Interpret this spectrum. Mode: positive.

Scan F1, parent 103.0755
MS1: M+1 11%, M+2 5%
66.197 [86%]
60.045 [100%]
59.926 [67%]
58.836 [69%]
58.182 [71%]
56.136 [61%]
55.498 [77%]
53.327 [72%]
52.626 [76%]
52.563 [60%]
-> The ion is C5H11O2+. This scan alone may not settle the call. Some main peaks are unassigned, so the spectrum may be mixed. tR 1198 s. Energy setting: 35.

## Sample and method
Organism: Vibrio cholerae
Mass spectrometer: Thermo Fusion Orbitrap
Method: hilic pos
Material: bacterial cells
Strain: N16961 background
Run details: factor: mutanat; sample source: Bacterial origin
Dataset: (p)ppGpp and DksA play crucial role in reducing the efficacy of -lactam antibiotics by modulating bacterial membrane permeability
